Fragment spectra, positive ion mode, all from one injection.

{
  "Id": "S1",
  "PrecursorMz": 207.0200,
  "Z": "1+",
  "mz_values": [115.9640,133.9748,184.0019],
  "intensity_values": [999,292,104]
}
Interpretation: Likely inorganic or metal-containing ion. A better scan would help confirm this. Estimated probability 0.78. Eluted at 574 s.

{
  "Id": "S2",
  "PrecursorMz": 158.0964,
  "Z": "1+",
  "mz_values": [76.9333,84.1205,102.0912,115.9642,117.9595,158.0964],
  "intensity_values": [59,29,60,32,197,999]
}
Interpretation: Likely inorganic or metal-containing ion. A better scan would help confirm this. Estimated probability 0.78. Eluted at 576 s.

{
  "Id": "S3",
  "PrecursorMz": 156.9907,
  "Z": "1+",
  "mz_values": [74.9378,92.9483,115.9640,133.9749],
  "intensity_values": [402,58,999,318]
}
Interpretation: Likely inorganic or metal-containing ion. Estimated probability 0.80. Eluted at 579 s.

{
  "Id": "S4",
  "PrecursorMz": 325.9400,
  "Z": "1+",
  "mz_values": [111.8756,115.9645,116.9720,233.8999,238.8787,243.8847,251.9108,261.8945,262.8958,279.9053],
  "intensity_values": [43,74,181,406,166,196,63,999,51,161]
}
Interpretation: Likely inorganic or metal-containing ion. Estimated probability 0.80. Eluted at 583 s.

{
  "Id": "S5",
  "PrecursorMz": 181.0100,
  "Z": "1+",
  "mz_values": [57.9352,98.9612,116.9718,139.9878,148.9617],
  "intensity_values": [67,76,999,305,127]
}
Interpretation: Likely inorganic or metal-containing ion. Estimated probability 0.80. Eluted at 589 s.

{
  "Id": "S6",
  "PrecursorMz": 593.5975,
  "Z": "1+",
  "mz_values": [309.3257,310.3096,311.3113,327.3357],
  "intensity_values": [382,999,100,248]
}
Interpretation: Likely CCCCCCCCCCCCCCCCCC(=O)NCCNC(=O)CCCCCCCCCCCCCCCCC or a close isomer (C38H76N2O2, [M+H]+). Estimated probability 0.75. Eluted at 590 s.
Possible structures for C38H76N2O2 [M+H]+ (probability): CCCCCCCCCCCCCCCCCC(=O)NCCNC(=O)CCCCCCCCCCCCCCCCC: 0.75; something else: 0.25
Peak formulas, by exact mass: 309.3257 C20H41N2+; 310.3096 C20H40NO+; 327.3357 C20H43N2O+

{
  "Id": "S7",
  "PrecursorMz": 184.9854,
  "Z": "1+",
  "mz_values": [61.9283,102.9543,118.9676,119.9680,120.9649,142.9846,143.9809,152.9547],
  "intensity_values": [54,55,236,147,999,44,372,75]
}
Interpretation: Likely inorganic or metal-containing ion. Estimated probability 0.80. Eluted at 591 s.

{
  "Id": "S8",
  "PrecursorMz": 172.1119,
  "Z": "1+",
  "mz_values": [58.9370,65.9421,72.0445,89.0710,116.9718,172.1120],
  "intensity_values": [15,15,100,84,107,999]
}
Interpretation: Formula: undetermined. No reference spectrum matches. Eluted at 591 s.

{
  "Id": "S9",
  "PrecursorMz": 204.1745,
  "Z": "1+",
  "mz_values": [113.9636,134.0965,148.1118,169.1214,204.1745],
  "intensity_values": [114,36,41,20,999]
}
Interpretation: Best ion formula, uncertain: C14H22N+. Eluted at 592 s.

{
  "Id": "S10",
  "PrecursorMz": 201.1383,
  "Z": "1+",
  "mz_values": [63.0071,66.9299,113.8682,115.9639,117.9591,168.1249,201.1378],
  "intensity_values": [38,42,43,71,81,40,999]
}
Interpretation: Ion formula C13H17N2+; adduct and structure open. A better scan would help confirm this. Eluted at 596 s.

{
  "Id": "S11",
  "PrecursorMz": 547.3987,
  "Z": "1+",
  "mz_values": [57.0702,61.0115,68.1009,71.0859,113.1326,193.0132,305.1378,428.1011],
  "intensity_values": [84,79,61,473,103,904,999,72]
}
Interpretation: Ion C33H55O6+, likely [M+H]+ of C33H54O6; structure open. Estimated probability 1.00. Eluted at 606 s.
Possible structures for C33H54O6 [M+H]+ (probability): Tris(2-ethylhexyl)trimellitate, CCCCC(CC)COC(=O)c1ccc(C(=O)OCC(CC)CCCC)c(C(=O)OCC(CC)CCCC)c1: 0.30; tris(6-methylheptyl) benzene-1,2,4-tricarboxylate, CC(C)CCCCCOC(=O)c1ccc(C(=O)OCCCCCC(C)C)c(C(=O)OCCCCCC(C)C)c1: 0.12; trioctyl benzene-1,2,4-tricarboxylate, CCCCCCCCOC(=O)c1ccc(C(=O)OCCCCCCCC)c(C(=O)OCCCCCCCC)c1: 0.11; tris(2-ethylhexyl) benzene-1,2,3-tricarboxylate, CCCCC(CC)COC(=O)c1cccc(C(=O)OCC(CC)CCCC)c1C(=O)OCC(CC)CCCC: 0.04; tris(6-methylheptyl) benzene-1,2,3-tricarboxylate, CC(C)CCCCCOC(=O)c1cccc(C(=O)OCCCCCC(C)C)c1C(=O)OCCCCCC(C)C: 0.04; something else: 0.39
Peak formulas, by exact mass: 57.0702 C4H9+; 71.0859 C5H11+; 113.1326 C8H17+; 193.0132 C9H5O5+; 305.1378 C17H21O5+

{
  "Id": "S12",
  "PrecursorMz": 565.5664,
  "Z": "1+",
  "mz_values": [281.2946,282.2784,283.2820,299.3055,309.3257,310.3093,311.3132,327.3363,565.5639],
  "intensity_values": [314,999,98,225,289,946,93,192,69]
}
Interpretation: Likely N-[2-(hexadecanoylamino)ethyl]octadecanamide, CCCCCCCCCCCCCCCCCC(=O)NCCNC(=O)CCCCCCCCCCCCCCC or a close isomer (C36H72N2O2, [M+H]+). Likely class: Fatty Acyls. Estimated probability 0.73. Eluted at 607 s.
Possible structures for C36H72N2O2 [M+H]+ (probability): N-[2-(hexadecanoylamino)ethyl]octadecanamide, CCCCCCCCCCCCCCCCCC(=O)NCCNC(=O)CCCCCCCCCCCCCCC: 0.73; something else: 0.27
Peak formulas, by exact mass: 281.2946 C18H37N2+; 282.2784 C18H36NO+; 299.3055 C18H39N2O+; 309.3257 C20H41N2+; 310.3093 C20H40NO+; 327.3363 C20H43N2O+; 565.5639 C36H73N2O2+ precursor

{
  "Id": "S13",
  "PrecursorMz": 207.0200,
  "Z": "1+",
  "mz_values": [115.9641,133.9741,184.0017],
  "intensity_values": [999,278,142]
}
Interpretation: Likely inorganic or metal-containing ion. A better scan would help confirm this. Estimated probability 0.78. Eluted at 614 s.

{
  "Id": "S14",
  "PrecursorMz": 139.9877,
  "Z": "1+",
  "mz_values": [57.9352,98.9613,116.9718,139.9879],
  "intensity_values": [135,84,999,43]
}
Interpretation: Likely inorganic or metal-containing ion. Estimated probability 0.80. Eluted at 616 s.

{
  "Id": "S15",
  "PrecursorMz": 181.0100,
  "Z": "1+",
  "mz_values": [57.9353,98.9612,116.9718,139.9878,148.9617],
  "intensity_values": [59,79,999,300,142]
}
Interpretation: Likely inorganic or metal-containing ion. Estimated probability 0.80. Eluted at 620 s.

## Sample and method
Source: Rattus
MS platform: Q Exactive
Preparation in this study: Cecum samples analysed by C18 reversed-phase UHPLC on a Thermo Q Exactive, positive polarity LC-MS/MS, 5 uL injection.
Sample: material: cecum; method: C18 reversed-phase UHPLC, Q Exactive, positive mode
Project: SEED - Rat Cecum
Keywords: SEED, CMI, rat, cecum
Repository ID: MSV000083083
